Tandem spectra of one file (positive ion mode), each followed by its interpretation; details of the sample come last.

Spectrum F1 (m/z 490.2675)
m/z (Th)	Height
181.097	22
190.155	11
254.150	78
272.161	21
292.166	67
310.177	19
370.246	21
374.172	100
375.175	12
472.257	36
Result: Ion formula probably C24H36N5O6+. This scan alone may not settle the call. Confidence 0.84. It comes off at 2.9 min.
Annotated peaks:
- m/z 181.097 C9H13N2O2+
- m/z 190.155 C8H20N3O2+
- m/z 254.150 C12H20N3O3+
- m/z 272.161 C12H22N3O4+
- m/z 292.166 C15H22N3O3+
- m/z 310.177 C15H24N3O4+
- m/z 370.246 C17H32N5O4+
- m/z 374.172 C19H24N3O5+
- m/z 472.257 C24H34N5O5+

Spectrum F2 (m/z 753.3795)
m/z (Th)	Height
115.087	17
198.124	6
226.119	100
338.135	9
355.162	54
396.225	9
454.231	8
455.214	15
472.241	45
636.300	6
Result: Likely formula C33H52N8O12 ([M+H]+, ion C33H53N8O12+). Confidence 0.80. It comes off at 2.9 min.
Annotated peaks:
- m/z 115.087 C5H11N2O+
- m/z 198.124 C9H16N3O2+
- m/z 226.119 C10H16N3O3+

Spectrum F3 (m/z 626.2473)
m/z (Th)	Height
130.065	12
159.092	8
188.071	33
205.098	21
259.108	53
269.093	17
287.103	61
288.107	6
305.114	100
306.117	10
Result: Tentatively 2-(3-carboxypropanoylamino)-3-indol-3-ylpropanoic acid, O=C(O)CCC(=O)NC(Cc1c[nH]c2ccccc12)C(=O)O or a related isomer (C15H16N2O5, [2M+NH4]+). This ion alone may not settle the call. Confidence 0.64. It comes off at 3.0 min.
Annotated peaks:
- m/z 130.065 C9H8N+
- m/z 159.092 C10H11N2+
- m/z 188.071 C11H10NO2+
- m/z 205.098 C11H13N2O2+
- m/z 259.108 C14H15N2O3+
- m/z 269.093 C15H13N2O3+
- m/z 287.103 C15H15N2O4+
- m/z 305.114 C15H17N2O5+

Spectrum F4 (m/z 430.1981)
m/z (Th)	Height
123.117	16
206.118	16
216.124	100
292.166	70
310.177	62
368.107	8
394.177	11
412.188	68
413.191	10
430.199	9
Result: Losses from the precursor: H2O to 412.188, 2 H2O to 394.177. Candidate ion formulas, none certain: C22H28N3O6+ 0.65. If right, neutral C22H27N3O6, [M+H]+. Under C22H28N3O6+: fragment formulas: 412.188 C22H26N3O5+, 394.177 C22H24N3O4+, 310.177 C15H24N3O4+, 292.166 C15H22N3O3+, 216.124 C10H18NO4+, 206.118 C12H16NO2+, 123.117 C9H15+. It comes off at 3.0 min.

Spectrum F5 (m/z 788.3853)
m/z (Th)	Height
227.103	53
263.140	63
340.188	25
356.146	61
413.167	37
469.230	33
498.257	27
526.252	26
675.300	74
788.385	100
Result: Likely formula C37H53N7O12 ([M+H]+, ion C37H54N7O12+). Confidence 0.78. It comes off at 3.0 min.
Annotated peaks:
- m/z 263.140 C14H19N2O3+
- m/z 788.385 precursor
Candidates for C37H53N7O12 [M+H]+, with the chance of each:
- CCC(C)C(N)C(=O)N1CCCC1C(=O)NC(CCC(=O)O)C(=O)NC(CCC(=O)O)C(=O)NCC(=O)N1CCCC1C(=O)NC(Cc1ccccc1)C(=O)O (in silico) (0.13)
- not listed (0.87)

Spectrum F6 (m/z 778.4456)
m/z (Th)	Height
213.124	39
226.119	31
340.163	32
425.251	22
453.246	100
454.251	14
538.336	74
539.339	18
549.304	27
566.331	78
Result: Tentatively CCC(C)C(NC(=O)C(CC(N)=O)NC(=O)C(CCC(N)=O)NC(=O)C1CCCN1C(=O)C(N)CC(C)C)C(=O)N1CCCC1C(=O)N1CCCC1C(=O)O or a related isomer (C36H59N9O10, [M+H]+). Likely class: Polypeptides. Confidence 0.51. It comes off at 3.0 min.
Annotated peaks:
- m/z 213.124 C10H17N2O3+
- m/z 226.119 C10H16N3O3+
Candidates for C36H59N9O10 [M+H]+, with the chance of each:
- CCC(C)C(NC(=O)C(CC(N)=O)NC(=O)C(CCC(N)=O)NC(=O)C1CCCN1C(=O)C(N)CC(C)C)C(=O)N1CCCC1C(=O)N1CCCC1C(=O)O (0.24)
- not listed (0.76)

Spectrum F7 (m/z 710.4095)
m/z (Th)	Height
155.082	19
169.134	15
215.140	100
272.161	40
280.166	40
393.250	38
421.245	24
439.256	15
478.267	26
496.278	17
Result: Tentatively CC(C)CC(NC(=O)C(NC(=O)C1CCCN1C(=O)C(N)CCC(=O)O)C(C)C)C(=O)NCC(=O)N1CCCC1C(=O)NC(C(=O)O)C(C)C or a related isomer (C33H55N7O10, [M+H]+). Likely class: Polypeptides. Confidence 0.66. It comes off at 3.0 min.
Annotated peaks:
- m/z 155.082 C7H11N2O2+
- m/z 169.134 C9H17N2O+
- m/z 215.140 C10H19N2O3+
- m/z 280.166 C14H22N3O3+
- m/z 496.278 C23H38N5O7+
Candidates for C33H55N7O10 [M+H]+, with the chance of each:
- CC(C)CC(NC(=O)C(NC(=O)C1CCCN1C(=O)C(N)CCC(=O)O)C(C)C)C(=O)NCC(=O)N1CCCC1C(=O)NC(C(=O)O)C(C)C (0.66)
- not listed (0.34)

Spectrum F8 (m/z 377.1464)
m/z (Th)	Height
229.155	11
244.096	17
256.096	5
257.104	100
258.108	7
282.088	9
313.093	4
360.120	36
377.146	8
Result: Likely Riboflavin, Cc1cc2nc3c(=O)[nH]c(=O)nc-3n(CC(O)C(O)C(O)CO)c2cc1C (C17H20N4O6, [M+H]+). Likely class: Pteridines and derivatives. Confidence 0.79. It comes off at 3.0 min.
Annotated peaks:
- m/z 244.096 C14H14NO3+
- m/z 256.096 C15H14NO3+
- m/z 257.104 C13H13N4O2+ (*Cn1c2nc(=O)[nH]c(=O)c-2nc2cc(C)c(C)cc21)
- m/z 282.088 C15H12N3O3+
- m/z 313.093 C15H13N4O4+
- m/z 360.120 C17H18N3O6+
- m/z 377.146 precursor
Candidates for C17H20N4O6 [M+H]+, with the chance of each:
- Riboflavin, Cc1cc2nc3c(=O)[nH]c(=O)nc-3n(CC(O)C(O)C(O)CO)c2cc1C (0.79)
- not listed (0.21)

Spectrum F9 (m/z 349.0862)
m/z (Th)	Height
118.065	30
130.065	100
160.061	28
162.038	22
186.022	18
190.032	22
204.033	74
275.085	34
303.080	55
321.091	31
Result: Likely formula C16H16N2O5S ([M+H]+, ion C16H17N2O5S+). Likely class: Carboxylic acids and derivatives. Confidence 0.79. It comes off at 3.1 min.
Annotated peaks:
- m/z 118.065 C8H8N+
- m/z 130.065 C9H8N+
- m/z 160.061 C6H10NO4+
- m/z 162.038 C9H8NS+
- m/z 186.022 C7H8NO3S+
- m/z 190.032 C10H8NOS+
- m/z 204.033 C7H10NO4S+
- m/z 275.085 C14H15N2O2S+
- m/z 303.080 C15H15N2O3S+
- m/z 321.091 C15H17N2O4S+

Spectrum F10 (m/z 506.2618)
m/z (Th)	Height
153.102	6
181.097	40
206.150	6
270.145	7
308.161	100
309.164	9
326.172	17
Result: Fragments with one fitting formula: 153.102 C8H13N2O+. Candidate ion formulas, none certain: C24H36N5O7+ 0.14. It comes off at 3.1 min.

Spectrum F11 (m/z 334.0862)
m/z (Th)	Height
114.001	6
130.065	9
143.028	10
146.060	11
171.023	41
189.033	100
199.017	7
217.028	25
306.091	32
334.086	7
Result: Likely formula C15H15N3O4S ([M+H]+, ion C15H16N3O4S+). Likely class: Carboxylic acids and derivatives. Confidence 0.88. It comes off at 3.1 min.
Annotated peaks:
- m/z 114.001 C4H4NOS+
- m/z 130.065 C9H8N+
- m/z 143.028 C5H7N2OS+
- m/z 146.060 C9H8NO+
- m/z 199.017 C7H7N2O3S+
- m/z 217.028 C7H9N2O4S+
- m/z 306.091 C14H16N3O3S+
- m/z 334.086 precursor
Candidates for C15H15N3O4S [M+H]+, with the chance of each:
- O=C(O)CNC(=O)C1CSC(c2c[nH]c3ccccc23)C(=O)N1 (in silico) (0.15)
- O=CN1C(C(=O)NCC(=O)O)CSC1c1c[nH]c2ccccc12 (in silico) (0.03)
- not listed (0.82)

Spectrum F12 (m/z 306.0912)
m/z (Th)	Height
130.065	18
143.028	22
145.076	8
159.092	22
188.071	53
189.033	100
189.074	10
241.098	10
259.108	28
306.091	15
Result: Candidate ion formulas, none certain: C14H16N3O3S+ 0.51. If right, neutral C14H15N3O3S, [M+H]+. Under C14H16N3O3S+: fragment formulas: 259.108 C14H15N2O3+, 241.098 C14H13N2O2+, 189.033 C6H9N2O3S+, 188.071 C11H10NO2+, 159.092 C10H11N2+, 145.076 C9H9N2+, 143.028 C5H7N2OS+, 130.065 C9H8N+. It comes off at 3.1 min.

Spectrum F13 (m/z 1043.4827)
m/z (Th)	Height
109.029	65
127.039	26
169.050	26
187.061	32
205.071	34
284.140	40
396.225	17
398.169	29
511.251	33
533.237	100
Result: Fragments with one fitting formula: 127.039 C6H7O3+, 109.029 C6H5O2+. It comes off at 3.1 min.

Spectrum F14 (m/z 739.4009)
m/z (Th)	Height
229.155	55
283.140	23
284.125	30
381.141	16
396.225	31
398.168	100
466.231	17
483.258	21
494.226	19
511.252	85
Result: Unknown. It comes off at 3.1 min.

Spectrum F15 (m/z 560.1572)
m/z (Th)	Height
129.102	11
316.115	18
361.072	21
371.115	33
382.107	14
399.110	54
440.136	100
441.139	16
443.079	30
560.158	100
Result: Fragments with one fitting formula: 129.102 C6H13N2O+. It comes off at 3.2 min.

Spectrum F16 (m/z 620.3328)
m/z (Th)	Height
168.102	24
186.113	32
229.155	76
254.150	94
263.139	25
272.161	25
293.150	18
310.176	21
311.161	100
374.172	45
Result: Candidate ion formulas, none certain: C35H46N3O7+ 0.22. It comes off at 3.2 min.

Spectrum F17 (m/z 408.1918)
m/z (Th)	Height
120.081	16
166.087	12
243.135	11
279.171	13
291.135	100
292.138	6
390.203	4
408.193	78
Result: Likely formula C23H25N3O4 ([M+H]+, ion C23H26N3O4+). Confidence 0.73. It comes off at 3.2 min.
Annotated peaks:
- m/z 120.081 C8H10N+
- m/z 166.087 C9H12NO2+
- m/z 243.135 C11H19N2O4+
- m/z 291.135 C15H19N2O4+
- m/z 408.193 precursor

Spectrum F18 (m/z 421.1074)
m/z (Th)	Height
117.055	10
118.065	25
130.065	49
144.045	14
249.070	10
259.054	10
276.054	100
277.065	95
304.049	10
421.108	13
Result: Likely formula C19H20N2O7S ([M+H]+, ion C19H21N2O7S+). Confidence 0.77. It comes off at 3.2 min.
Annotated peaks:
- m/z 117.055 C5H9O3+
- m/z 118.065 C8H8N+
- m/z 130.065 C9H8N+
- m/z 144.045 C9H6NO+
- m/z 249.070 C12H13N2O2S+
- m/z 259.054 C13H11N2O2S+
- m/z 276.054 C10H14NO6S+
- m/z 277.065 C13H13N2O3S+
- m/z 304.049 C11H14NO7S+
- m/z 421.108 precursor

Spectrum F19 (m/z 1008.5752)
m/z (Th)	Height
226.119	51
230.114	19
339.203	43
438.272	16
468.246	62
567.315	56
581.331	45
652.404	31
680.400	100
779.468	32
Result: Tentatively CCC(C)C(NC(=O)C(CCC(=O)O)NC(=O)C(CC(C)C)NC(=O)C(CCC(N)=O)NC(=O)C1CCCN1C(=O)C(N)C(C)C)C(=O)NC(C(=O)N1CCCC1C(=O)NC(CC(N)=O)C(=O)O)C(C)C or a related isomer (C46H77N11O14, [M+H]+). Confidence 0.51. It comes off at 3.3 min.
Annotated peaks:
- m/z 226.119 C10H16N3O3+
Candidates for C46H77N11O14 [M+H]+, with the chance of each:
- CCC(C)C(NC(=O)C(CCC(=O)O)NC(=O)C(CC(C)C)NC(=O)C(CCC(N)=O)NC(=O)C1CCCN1C(=O)C(N)C(C)C)C(=O)NC(C(=O)N1CCCC1C(=O)NC(CC(N)=O)C(=O)O)C(C)C (0.26)
- not listed (0.74)

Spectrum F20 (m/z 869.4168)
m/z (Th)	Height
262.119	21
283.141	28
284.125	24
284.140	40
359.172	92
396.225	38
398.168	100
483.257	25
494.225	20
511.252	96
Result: Likely formula C40H56N10O12 ([M+H]+, ion C40H57N10O12+). Likely class: Polypeptides. Confidence 0.82. It comes off at 3.4 min.
Annotated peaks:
- m/z 262.119 C13H16N3O3+
- m/z 284.140 C16H18N3O2+

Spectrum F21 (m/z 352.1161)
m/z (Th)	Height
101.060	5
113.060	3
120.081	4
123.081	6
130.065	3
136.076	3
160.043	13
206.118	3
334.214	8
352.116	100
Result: Ion formula probably C20H18NO5+. This scan alone may not settle the call. It comes off at 3.4 min.

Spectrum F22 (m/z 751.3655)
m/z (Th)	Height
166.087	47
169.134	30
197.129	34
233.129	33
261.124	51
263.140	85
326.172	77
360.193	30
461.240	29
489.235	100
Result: Likely CC(C)C(NC(=O)C1CCCN1C(=O)C(N)Cc1ccc(O)cc1)C(=O)NC(CCC(=O)O)C(=O)N1CCCC1C(=O)NC(Cc1ccccc1)C(=O)O or a close isomer (C38H50N6O10, [M+H]+). Likely class: Carboxylic acids and derivatives. Confidence 0.79. It comes off at 3.4 min.
Annotated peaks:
- m/z 166.087 C9H12NO2+
- m/z 169.134 C9H17N2O+
- m/z 197.129 C10H17N2O2+
- m/z 233.129 C13H17N2O2+
- m/z 261.124 C14H17N2O3+
- m/z 263.140 C14H19N2O3+
- m/z 326.172 C15H24N3O5+
- m/z 360.193 C19H26N3O4+
- m/z 489.235 C24H33N4O7+
Candidates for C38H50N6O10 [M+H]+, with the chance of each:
- CC(C)C(NC(=O)C1CCCN1C(=O)C(N)Cc1ccc(O)cc1)C(=O)NC(CCC(=O)O)C(=O)N1CCCC1C(=O)NC(Cc1ccccc1)C(=O)O (0.79)
- not listed (0.21)

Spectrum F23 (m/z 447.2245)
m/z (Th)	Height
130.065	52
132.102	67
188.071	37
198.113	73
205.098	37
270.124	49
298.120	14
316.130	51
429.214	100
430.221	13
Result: Likely formula C22H30N4O6 ([M+H]+, ion C22H31N4O6+). Confidence 0.86. It comes off at 3.4 min.
Annotated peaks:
- m/z 130.065 C9H8N+
- m/z 132.102 C6H14NO2+
- m/z 188.071 C11H10NO2+
- m/z 198.113 C10H16NO3+
- m/z 205.098 C11H13N2O2+
- m/z 270.124 C15H16N3O2+
- m/z 298.120 C16H16N3O3+
- m/z 316.130 C16H18N3O4+
- m/z 429.214 C22H29N4O5+
Candidates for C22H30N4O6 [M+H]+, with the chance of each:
- CC(C)CC(NC(=O)C(Cc1c[nH]c2ccccc12)NC(=O)C(N)CCC(=O)O)C(=O)O (0.12)
- CCC(C)C(NC(=O)C(Cc1c[nH]c2ccccc12)NC(=O)C(N)CCC(=O)O)C(=O)O (0.06)
- NCCCCCC(=O)NC(CCC(=O)O)C(=O)NC(Cc1c[nH]c2ccccc12)C(=O)O (0.05)
- CCC(C)C(NC(=O)C(CCC(=O)O)NC(=O)C(N)Cc1c[nH]c2ccccc12)C(=O)O (0.04)
- CC(C)CC(NC(=O)C(Cc1c[nH]c2ccccc12)NC(=O)CCC(N)C(=O)O)C(=O)O (in silico) (0.03)
- not listed (0.70)

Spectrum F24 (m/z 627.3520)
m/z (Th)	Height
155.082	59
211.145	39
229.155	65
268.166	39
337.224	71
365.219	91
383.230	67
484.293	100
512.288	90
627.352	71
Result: Likely formula C32H46N6O7 ([M+H]+, ion C32H47N6O7+). Likely class: Polypeptides. Confidence 0.85. It comes off at 3.5 min.
Annotated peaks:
- m/z 155.082 C7H11N2O2+
- m/z 211.145 C11H19N2O2+
- m/z 229.155 C11H21N2O3+
- m/z 268.166 C13H22N3O3+
- m/z 337.224 C17H29N4O3+
- m/z 365.219 C18H29N4O4+
- m/z 383.230 C18H31N4O5+
- m/z 484.293 C26H38N5O4+
- m/z 512.288 C27H38N5O5+
- m/z 627.352 precursor
Candidates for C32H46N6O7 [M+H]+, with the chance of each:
- CCC(C)C(NC(=O)C1CCCN1C(=O)CNC(=O)C1CCCN1C(=O)C(N)Cc1ccccc1)C(=O)N1CCCC1C(=O)O (in silico) (0.07)
- CC(C)CC(NC(=O)C1CCCN1C(=O)CNC(=O)C1CCCN1C(=O)C(N)Cc1ccccc1)C(=O)N1CCCC1C(=O)O (in silico) (0.05)
- not listed (0.88)

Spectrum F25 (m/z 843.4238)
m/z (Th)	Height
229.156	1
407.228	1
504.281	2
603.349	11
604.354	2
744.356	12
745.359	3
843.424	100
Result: Likely formula C38H60N8O12 ([M+Na]+, ion C38H60N8NaO12+). This ion alone may not settle the call. Confidence 0.87. It comes off at 3.5 min.

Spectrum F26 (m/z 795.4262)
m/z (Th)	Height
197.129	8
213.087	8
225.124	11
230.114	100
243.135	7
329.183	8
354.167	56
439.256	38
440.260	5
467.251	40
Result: Likely formula C36H58N8O12 ([M+H]+, ion C36H59N8O12+). Confidence 0.78. It comes off at 3.5 min.
Annotated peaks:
- m/z 197.129 C10H17N2O2+
- m/z 225.124 C11H17N2O3+
Candidates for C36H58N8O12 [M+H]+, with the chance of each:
- CCC(C)C(NC(=O)C(CCC(=O)O)NC(=O)C(CC(C)C)NC(=O)C1CCC(=O)N1)C(=O)NC(C(=O)N1CCCC1C(=O)NC(CC(N)=O)C(=O)O)C(C)C (in silico) (0.08)
- CCC(C)C(NC(=O)C1CCC(=O)N1)C(=O)NC(CCC(=O)O)C(=O)NC(C(=O)NC(C(=O)N1CCCC1C(=O)NC(CC(N)=O)C(=O)O)C(C)C)C(C)CC (in silico) (0.03)
- not listed (0.89)

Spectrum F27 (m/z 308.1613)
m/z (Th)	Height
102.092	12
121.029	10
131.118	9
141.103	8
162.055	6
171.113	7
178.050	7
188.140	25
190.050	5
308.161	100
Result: Ion formula probably C15H22N3O4+. Confidence 0.82. It comes off at 3.5 min.
Annotated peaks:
- m/z 102.092 C5H12NO+
- m/z 121.029 C7H5O2+
- m/z 131.118 C6H15N2O+
- m/z 141.103 C7H13N2O+
- m/z 162.055 C9H8NO2+
- m/z 171.113 C8H15N2O2+
- m/z 178.050 C9H8NO3+
- m/z 188.140 C8H18N3O2+
- m/z 190.050 C10H8NO3+
- m/z 308.161 precursor

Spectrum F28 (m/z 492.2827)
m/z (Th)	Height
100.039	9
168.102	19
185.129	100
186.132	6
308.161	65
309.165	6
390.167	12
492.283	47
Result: Fragments with one fitting formula: 100.039 C4H6NO2+. It comes off at 3.5 min.

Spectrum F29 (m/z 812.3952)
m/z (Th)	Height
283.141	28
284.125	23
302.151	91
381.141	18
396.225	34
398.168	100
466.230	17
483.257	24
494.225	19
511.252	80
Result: Likely formula C38H53N9O11 ([M+H]+, ion C38H54N9O11+). Confidence 0.78. It comes off at 3.5 min.
Annotated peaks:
- m/z 302.151 C16H20N3O3+

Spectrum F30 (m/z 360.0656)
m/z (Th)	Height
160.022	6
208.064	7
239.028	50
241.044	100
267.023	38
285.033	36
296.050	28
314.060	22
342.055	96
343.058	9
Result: Likely Indolokine A8, O=C(O)CNC(=O)C1=NC(C(=O)O)=C(c2c[nH]c3ccccc23)SC1 (C16H13N3O5S, [M+H]+). Likely class: Carboxylic acids and derivatives. Confidence 0.74. It comes off at 3.5 min.
Annotated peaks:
- m/z 160.022 C9H6NS+
- m/z 239.028 C13H7N2OS+
- m/z 241.044 C13H9N2OS+
- m/z 285.033 C14H9N2O3S+ (*C(=O)C1=NC(C(=O)O)=C(c2c[nH]c3ccccc23)SC1)
- m/z 296.050 C15H10N3O2S+
- m/z 314.060 C15H12N3O3S+
- m/z 342.055 C16H12N3O4S+
Candidates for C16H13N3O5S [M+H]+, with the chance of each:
- Indolokine A8, O=C(O)CNC(=O)C1=NC(C(=O)O)=C(c2c[nH]c3ccccc23)SC1 (0.74)
- not listed (0.26)

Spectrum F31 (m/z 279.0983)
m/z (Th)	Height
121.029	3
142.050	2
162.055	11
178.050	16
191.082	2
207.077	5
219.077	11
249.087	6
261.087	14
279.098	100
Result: Likely formula C13H14N2O5 ([M+H]+, ion C13H15N2O5+). Confidence 0.75. It comes off at 3.6 min.
Annotated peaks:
- m/z 121.029 C7H5O2+
- m/z 142.050 C6H8NO3+
- m/z 162.055 C9H8NO2+
- m/z 178.050 C9H8NO3+
- m/z 191.082 C10H11N2O2+
- m/z 207.077 C10H11N2O3+
- m/z 219.077 C11H11N2O3+
- m/z 249.087 C12H13N2O4+
- m/z 261.087 C13H13N2O4+
- m/z 279.098 precursor

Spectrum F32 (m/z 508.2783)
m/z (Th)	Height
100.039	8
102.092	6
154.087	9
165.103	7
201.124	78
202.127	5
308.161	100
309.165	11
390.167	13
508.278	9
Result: Fragments with one fitting formula: 154.087 C8H12NO2+, 102.092 C5H12NO+, 100.039 C4H6NO2+. It comes off at 3.6 min.

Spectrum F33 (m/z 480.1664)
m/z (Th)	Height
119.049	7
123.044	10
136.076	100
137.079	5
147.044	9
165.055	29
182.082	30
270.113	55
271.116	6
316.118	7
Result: Fragments with one fitting formula: 136.076 C8H10NO+, 123.044 C7H7O2+. Often a marker: 136.076 (tyrosine immonium); isomers are possible. It comes off at 3.8 min.

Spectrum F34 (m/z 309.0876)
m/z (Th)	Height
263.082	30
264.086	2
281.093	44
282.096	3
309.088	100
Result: Likely Flazin, O=C(O)c1cc2c([nH]c3ccccc32)c(-c2ccc(CO)o2)n1 (C17H12N2O4, [M+H]+). Confidence 0.76. It comes off at 4.0 min.
Annotated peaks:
- m/z 263.082 C16H11N2O2+
- m/z 281.093 C16H13N2O3+
- m/z 309.088 precursor
Candidates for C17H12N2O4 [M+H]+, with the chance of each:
- Flazin, O=C(O)c1cc2c([nH]c3ccccc32)c(-c2ccc(CO)o2)n1 (0.76)
- not listed (0.24)

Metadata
Source: Streptomyces sp.
Acquired on: Q Exactive
Preparation in this study: Strains grown 14 days at 28 C on solid ISP-2 in 96-deep-well plates, extracted with methanol by sonication, dried, redissolved in 50% methanol. Kinetex C18 UHPLC, Q Exactive, positive mode DDA.
Medium: ISP-2 agar
Time: 14 days
Method: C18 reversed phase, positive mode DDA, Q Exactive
Extract: methanol
Material: culture extract
Title: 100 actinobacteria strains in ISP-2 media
